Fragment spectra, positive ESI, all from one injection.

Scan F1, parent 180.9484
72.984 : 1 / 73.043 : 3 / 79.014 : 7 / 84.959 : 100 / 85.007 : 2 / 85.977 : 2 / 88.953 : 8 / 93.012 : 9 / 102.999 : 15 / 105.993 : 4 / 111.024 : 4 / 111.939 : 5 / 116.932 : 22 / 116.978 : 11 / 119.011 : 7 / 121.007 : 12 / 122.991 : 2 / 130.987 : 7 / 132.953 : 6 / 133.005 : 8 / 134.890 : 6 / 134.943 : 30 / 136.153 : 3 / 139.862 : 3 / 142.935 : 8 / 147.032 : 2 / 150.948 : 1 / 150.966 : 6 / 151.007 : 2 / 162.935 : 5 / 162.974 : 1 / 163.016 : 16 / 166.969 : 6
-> Reads as inorganic or metal-containing ion. RT = 1113 s

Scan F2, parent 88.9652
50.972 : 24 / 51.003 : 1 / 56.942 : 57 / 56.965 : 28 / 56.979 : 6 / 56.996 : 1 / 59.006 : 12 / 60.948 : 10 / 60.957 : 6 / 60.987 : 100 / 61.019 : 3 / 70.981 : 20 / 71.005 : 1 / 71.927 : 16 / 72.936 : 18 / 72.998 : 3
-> Reads as inorganic or metal-containing ion. RT = 1115 s

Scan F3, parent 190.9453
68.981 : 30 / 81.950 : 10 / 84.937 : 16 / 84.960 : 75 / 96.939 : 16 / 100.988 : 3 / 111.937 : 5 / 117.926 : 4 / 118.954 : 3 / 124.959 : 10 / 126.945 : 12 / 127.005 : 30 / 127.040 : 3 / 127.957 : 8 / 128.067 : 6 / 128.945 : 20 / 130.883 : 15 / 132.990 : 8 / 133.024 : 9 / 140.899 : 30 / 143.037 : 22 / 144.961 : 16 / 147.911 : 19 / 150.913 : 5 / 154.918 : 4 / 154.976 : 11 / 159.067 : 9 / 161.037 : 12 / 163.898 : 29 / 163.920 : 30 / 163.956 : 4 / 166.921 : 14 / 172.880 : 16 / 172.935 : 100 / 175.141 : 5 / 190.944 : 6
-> Reads as inorganic or metal-containing ion. RT = 1116 s

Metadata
Organism or sample type: Mus musculus
Instrument: 6545 Q-TOF LC/MS
Latitude and longitude as deposited: 40.00 N, 83.02 W
Health: ARDS
Material: bronchoalveolar lavage fluid
Treatment: ARDS, sham treatment
Extract: chloroform-methanol-water (1:3:1)
Project: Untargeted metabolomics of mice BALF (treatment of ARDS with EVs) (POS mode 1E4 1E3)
Tags: BALF, Mouse, ARDS, lung inflammation, Extracellular vesicles
